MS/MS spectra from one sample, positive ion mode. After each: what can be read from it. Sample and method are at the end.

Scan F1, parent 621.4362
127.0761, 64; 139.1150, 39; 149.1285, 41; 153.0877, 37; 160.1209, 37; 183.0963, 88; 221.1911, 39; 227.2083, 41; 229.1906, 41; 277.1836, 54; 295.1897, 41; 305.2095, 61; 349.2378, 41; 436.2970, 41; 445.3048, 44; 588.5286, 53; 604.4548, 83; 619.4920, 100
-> Ion formula probably C36H61O8+. A better scan would help confirm this. Retention 9.4 min.

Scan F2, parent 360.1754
105.0327, 40 (C7H5O+); 106.0360, 4; 107.9636, 3; 163.0745, 100 (C10H11O2+); 164.0766, 15; 165.0822, 3; 307.1892, 2
-> [M+NH4]+ of C20H22O5; probably Di(propylene glycol) dibenzoate, CC(COCC(C)OC(=O)c1ccccc1)OC(=O)c1ccccc1 or a near isomer. Likely class: Benzene and substituted derivatives. (p = 0.82). Retention 9.6 min.
Candidates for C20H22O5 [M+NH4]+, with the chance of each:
Di(propylene glycol) dibenzoate, CC(COCC(C)OC(=O)c1ccccc1)OC(=O)c1ccccc1, p=0.34
2-(2-benzoyloxypropoxy)propyl benzoate, CC(COC(=O)c1ccccc1)OCC(C)OC(=O)c1ccccc1, p=0.14
2-(1-benzoyloxypropan-2-yloxy)propyl benzoate, CC(COC(=O)c1ccccc1)OC(C)COC(=O)c1ccccc1, p=0.06
3-(3-benzoyloxypropoxy)propyl benzoate, O=C(OCCCOCCCOC(=O)c1ccccc1)c1ccccc1, p=0.04
none of these, p=0.42

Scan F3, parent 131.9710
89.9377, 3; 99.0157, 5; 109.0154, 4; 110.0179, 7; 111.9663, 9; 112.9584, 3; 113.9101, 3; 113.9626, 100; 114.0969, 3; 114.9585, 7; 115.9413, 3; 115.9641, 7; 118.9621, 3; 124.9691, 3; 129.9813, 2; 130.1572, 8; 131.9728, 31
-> Likely inorganic or metal-containing ion. (p = 0.80). Retention 10.0 min.

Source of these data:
Sample origin: Homo sapiens
Acquired on: maXis
Run details: material: skin swab
Data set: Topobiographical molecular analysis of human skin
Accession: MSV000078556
